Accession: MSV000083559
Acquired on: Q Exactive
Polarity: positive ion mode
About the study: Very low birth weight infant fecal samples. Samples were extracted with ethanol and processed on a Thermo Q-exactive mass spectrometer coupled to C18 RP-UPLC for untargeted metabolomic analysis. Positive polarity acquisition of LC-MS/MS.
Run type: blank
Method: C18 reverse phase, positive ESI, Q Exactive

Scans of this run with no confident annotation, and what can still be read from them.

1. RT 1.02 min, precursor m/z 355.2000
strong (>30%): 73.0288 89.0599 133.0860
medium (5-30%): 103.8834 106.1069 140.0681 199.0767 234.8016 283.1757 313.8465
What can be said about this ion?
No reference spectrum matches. No formula scored well. By mass alone: 133.0860 C6H13O3+, 89.0599 C4H9O2+, 73.0288 C3H5O2+.

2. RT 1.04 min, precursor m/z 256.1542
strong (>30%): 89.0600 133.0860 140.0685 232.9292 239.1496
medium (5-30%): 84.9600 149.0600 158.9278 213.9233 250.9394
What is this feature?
Ion formula probably C13H22NO4+. Another ion of the same compound would help confirm this. Much of the strong signal is not assigned to this ion.

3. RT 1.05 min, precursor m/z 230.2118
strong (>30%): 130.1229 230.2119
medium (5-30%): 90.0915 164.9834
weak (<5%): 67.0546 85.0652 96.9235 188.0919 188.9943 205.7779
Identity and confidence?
Ion C13H28NO2+, likely [M+H]+ of C13H27NO2; structure open. (p = 0.88).
Peak assignments: 230.2119 = C13H28NO2+ (precursor); 130.1229 = C7H16NO+; 90.0915 = C4H12NO+; 85.0652 = C5H9O+; 67.0546 = C5H7+
Candidates for C13H27NO2 [M+H]+, with the chance of each: 22% 1-(2-hydroxybutyl)-2,2,6,6-tetramethylpiperidin-4-ol, CCC(O)CN1C(C)(C)CC(O)CC1(C)C; 10% 1-(4-hydroxybutyl)-2,2,6,6-tetramethylpiperidin-4-ol, CC1(C)CC(O)CC(C)(C)N1CCCCO; 4% CC(C)(O)CN1C(C)(C)CC(O)CC1(C)C; 64% none of these
